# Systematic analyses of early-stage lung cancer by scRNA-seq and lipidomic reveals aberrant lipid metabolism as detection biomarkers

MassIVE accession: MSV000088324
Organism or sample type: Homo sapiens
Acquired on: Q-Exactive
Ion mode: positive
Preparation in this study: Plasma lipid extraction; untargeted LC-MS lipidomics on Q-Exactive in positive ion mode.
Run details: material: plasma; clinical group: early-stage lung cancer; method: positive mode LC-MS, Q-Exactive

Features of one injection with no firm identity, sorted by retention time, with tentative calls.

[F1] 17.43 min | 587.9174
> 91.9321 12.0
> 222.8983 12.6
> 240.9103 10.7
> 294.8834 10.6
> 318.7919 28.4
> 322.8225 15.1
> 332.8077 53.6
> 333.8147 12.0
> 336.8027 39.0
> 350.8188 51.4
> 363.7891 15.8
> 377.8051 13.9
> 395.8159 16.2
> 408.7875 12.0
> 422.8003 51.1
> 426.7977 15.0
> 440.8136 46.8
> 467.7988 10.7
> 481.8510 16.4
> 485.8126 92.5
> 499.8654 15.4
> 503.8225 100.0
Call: Likely inorganic or metal-containing ion. (p = 0.80)

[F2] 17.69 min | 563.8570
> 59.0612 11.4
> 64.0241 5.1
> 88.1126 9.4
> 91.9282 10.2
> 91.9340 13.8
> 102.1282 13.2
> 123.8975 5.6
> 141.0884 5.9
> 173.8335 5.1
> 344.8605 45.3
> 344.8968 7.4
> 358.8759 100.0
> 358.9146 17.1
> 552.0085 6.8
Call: Likely inorganic or metal-containing ion. (p = 0.80)

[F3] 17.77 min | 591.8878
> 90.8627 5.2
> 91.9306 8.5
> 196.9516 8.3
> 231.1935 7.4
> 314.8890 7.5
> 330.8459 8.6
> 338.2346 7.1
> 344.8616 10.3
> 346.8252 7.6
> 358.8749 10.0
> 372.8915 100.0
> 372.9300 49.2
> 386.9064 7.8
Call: Likely inorganic or metal-containing ion. (p = 0.80)

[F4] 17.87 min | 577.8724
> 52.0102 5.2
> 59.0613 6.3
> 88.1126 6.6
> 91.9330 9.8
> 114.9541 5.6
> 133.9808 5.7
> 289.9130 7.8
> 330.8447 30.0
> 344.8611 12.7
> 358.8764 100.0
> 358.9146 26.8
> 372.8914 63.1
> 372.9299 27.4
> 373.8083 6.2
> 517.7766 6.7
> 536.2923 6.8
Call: Likely inorganic or metal-containing ion. (p = 0.80)

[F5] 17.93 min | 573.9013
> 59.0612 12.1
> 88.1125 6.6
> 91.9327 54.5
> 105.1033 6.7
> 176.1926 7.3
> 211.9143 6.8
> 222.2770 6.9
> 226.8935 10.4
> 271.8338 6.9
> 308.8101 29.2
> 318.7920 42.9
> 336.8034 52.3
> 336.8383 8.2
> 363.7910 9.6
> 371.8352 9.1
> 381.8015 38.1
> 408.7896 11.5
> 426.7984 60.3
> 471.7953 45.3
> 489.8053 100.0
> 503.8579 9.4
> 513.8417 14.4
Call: Likely inorganic or metal-containing ion. (p = 0.80)

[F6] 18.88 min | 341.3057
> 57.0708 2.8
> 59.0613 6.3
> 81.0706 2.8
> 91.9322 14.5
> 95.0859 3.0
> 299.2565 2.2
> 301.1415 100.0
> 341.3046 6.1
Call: Best ion formula, uncertain: C21H41O3+. May be an in-source fragment. Much of the strong signal is not assigned to this ion.

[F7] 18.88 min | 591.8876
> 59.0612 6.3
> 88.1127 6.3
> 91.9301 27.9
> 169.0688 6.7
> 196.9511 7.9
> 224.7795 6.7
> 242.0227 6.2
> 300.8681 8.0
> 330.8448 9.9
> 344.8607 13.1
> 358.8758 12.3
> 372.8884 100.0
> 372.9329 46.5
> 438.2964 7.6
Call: Likely inorganic or metal-containing ion. (p = 0.80)

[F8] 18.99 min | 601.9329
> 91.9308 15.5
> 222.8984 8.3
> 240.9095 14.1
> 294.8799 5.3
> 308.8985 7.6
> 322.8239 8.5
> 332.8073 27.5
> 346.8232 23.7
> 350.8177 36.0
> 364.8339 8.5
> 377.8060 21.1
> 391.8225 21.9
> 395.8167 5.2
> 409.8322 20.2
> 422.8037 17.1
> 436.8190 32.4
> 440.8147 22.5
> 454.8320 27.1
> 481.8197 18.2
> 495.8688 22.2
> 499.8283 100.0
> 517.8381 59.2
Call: Likely inorganic or metal-containing ion. (p = 0.80)
